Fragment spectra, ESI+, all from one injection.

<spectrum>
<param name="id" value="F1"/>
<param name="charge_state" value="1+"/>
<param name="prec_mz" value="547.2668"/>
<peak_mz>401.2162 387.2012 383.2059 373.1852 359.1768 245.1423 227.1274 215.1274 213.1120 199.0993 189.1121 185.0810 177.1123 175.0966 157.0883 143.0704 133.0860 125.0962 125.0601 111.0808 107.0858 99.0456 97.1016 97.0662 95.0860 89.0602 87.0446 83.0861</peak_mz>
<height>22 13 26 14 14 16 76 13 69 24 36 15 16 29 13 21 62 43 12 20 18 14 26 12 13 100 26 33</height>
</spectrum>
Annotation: Fragments with one fitting formula: 125.0601 C7H9O2+, 111.0808 C7H11O+, 107.0858 C8H11+, 97.1016 C7H13+, 95.0860 C7H11+, 89.0602 C4H9O2+, 87.0446 C4H7O2+, 83.0861 C6H11+. Commonly read as 89.0602 (polyethylene glycol unit), though other structures fit. Elutes at 255 s.

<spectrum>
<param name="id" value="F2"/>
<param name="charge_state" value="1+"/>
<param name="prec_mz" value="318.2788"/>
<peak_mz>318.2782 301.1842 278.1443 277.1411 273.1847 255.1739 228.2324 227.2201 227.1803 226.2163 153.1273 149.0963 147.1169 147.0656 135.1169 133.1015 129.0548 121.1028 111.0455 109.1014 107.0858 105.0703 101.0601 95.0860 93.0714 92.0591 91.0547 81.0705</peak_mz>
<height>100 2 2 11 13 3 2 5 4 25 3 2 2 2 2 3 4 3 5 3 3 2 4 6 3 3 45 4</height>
<label>"C21H36NO+ (precursor)" "" "" "" "" "" "C14H30NO+ (C7H6 lost)" "" "" "C14H28NO+ (C7H8 lost)" "C10H17O+" "C10H13O+" "C11H15+" "" "C10H15+" "" "" "" "" "C8H13+" "C8H11+" "C8H9+" "" "C7H11+" "" "" "C7H7+" "C6H9+"</label>
</spectrum>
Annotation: C21H36NO+; most likely C21H36NO as [M]+. No structure assigned. Elutes at 255 s.
Candidates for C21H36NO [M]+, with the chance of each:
CC(=O)CCCCCCCCCC[N+](C)(C)Cc1ccccc1 (in silico), p=0.21
other, p=0.79

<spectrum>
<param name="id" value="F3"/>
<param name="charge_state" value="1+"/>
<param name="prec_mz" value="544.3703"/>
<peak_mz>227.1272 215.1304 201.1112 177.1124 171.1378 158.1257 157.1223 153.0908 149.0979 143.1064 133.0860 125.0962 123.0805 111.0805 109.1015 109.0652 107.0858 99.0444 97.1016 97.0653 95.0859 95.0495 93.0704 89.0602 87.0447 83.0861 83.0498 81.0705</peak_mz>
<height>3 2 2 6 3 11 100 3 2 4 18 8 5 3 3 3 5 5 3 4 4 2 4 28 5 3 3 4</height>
<label>"" "" "" "" "" "" "C9H17O2+" "" "" "" "" "C8H13O+" "C8H11O+" "" "" "" "C8H11+" "C5H7O2+" "" "" "C7H11+" "" "" "C4H9O2+" "C4H7O2+" "" "" ""</label>
</spectrum>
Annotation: [M+NH4]+ of C25H50O11; best candidate, uncertain: CCCCCCC(=O)OCCOCCOCCOCCOCCOCCOCCOCCOCCO. Elutes at 256 s.
Candidates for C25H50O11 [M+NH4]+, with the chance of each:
CCCCCCC(=O)OCCOCCOCCOCCOCCOCCOCCOCCOCCO, p=0.59
other, p=0.41

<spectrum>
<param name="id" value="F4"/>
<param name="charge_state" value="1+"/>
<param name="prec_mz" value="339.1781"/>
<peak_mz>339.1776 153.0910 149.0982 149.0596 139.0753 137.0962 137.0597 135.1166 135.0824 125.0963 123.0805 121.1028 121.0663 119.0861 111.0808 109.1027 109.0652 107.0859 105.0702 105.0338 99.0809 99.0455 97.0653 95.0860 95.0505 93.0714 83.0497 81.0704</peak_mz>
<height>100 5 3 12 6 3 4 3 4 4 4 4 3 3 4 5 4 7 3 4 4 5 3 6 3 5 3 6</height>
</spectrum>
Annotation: Fragments with one fitting formula: 135.1166 C10H15+, 119.0861 C9H11+, 111.0808 C7H11O+, 109.0652 C7H9O+, 107.0859 C8H11+, 105.0702 C8H9+, 99.0809 C6H11O+, 97.0653 C6H9O+, 95.0860 C7H11+, 83.0497 C5H7O+, 81.0704 C6H9+. Tentative formulas, best first: C16H26F3O4+ (90% of fragment height). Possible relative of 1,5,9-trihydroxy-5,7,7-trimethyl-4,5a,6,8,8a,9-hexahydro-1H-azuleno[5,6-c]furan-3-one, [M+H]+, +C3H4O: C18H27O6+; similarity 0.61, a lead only. Elutes at 257 s.

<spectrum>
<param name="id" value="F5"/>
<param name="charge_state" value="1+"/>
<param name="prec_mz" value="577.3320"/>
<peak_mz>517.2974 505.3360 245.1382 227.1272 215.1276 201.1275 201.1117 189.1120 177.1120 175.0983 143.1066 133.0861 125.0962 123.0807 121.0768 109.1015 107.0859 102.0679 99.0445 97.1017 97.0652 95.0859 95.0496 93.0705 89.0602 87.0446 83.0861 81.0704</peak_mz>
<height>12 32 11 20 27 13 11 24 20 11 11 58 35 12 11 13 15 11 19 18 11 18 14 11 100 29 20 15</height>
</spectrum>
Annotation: Fragments with one fitting formula: 109.1015 C8H13+, 107.0859 C8H11+, 99.0445 C5H7O2+, 97.1017 C7H13+, 97.0652 C6H9O+, 95.0859 C7H11+, 95.0496 C6H7O+, 93.0705 C7H9+, 89.0602 C4H9O2+, 87.0446 C4H7O2+, 83.0861 C6H11+, 81.0704 C6H9+. Commonly read as 89.0602 (polyethylene glycol unit), though other structures fit. Tentative formulas, best first: C27H49N2O11+ (96% of fragment height). Elutes at 256 s.

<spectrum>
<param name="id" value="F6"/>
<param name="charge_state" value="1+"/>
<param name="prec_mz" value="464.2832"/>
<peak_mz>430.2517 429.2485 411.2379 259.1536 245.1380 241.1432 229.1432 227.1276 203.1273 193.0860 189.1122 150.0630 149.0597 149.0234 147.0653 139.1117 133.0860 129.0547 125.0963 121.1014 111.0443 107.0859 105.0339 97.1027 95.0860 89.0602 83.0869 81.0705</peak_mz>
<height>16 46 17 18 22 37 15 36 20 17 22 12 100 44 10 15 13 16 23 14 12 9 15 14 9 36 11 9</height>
<label>"" "C22H37O8+ (H2O + NH3 lost)" "C22H35O7+ (2 H2O + NH3 lost)" "C13H23O5+" "C12H21O5+" "C13H21O4+" "C12H21O4+" "C12H19O4+" "C10H19O4+" "C11H13O3+" "C9H17O4+" "" "C9H9O2+" "C8H5O3+" "C6H11O4+" "C9H15O+" "" "C6H9O3+" "C8H13O+" "C9H13+" "C6H7O2+" "C8H11+" "C7H5O+" "" "C7H11+" "C4H9O2+" "" "C6H9+"</label>
</spectrum>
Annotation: Best ion formula, uncertain: C22H42NO9+. Elutes at 257 s.

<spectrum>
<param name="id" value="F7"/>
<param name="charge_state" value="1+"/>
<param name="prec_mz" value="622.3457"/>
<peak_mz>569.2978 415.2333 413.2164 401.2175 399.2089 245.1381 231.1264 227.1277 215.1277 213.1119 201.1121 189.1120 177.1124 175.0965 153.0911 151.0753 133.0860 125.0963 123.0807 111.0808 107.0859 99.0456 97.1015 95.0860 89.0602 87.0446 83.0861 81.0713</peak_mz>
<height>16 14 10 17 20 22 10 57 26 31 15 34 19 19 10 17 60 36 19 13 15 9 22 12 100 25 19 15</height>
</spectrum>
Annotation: Fragments with one fitting formula: 111.0808 C7H11O+, 107.0859 C8H11+, 97.1015 C7H13+, 95.0860 C7H11+, 89.0602 C4H9O2+, 87.0446 C4H7O2+, 83.0861 C6H11+. Commonly read as 89.0602 (polyethylene glycol unit), though other structures fit. Elutes at 255 s.

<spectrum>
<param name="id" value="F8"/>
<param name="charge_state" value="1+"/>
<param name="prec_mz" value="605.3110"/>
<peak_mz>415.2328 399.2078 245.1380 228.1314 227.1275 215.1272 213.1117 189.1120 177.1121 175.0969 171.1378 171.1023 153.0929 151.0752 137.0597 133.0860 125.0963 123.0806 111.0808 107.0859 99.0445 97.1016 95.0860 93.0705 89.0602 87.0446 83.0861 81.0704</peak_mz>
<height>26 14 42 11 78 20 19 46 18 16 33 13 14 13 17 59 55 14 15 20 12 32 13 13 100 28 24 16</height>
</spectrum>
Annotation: Fragments with one fitting formula: 171.1023 C9H15O3+, 111.0808 C7H11O+, 107.0859 C8H11+, 99.0445 C5H7O2+, 97.1016 C7H13+, 95.0860 C7H11+, 93.0705 C7H9+, 89.0602 C4H9O2+, 87.0446 C4H7O2+, 83.0861 C6H11+, 81.0704 C6H9+. Commonly read as 89.0602 (polyethylene glycol unit), though other structures fit. Tentative formulas, best first: C36H45O8+ (100% of fragment height). Elutes at 257 s.

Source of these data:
Listed for the study as a whole: Homo sapiens, environmental samples
Instrument: Orbitrap (Q-Exactive)
Study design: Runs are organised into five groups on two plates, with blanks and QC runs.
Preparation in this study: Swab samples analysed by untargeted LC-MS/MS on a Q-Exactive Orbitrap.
Material: swab
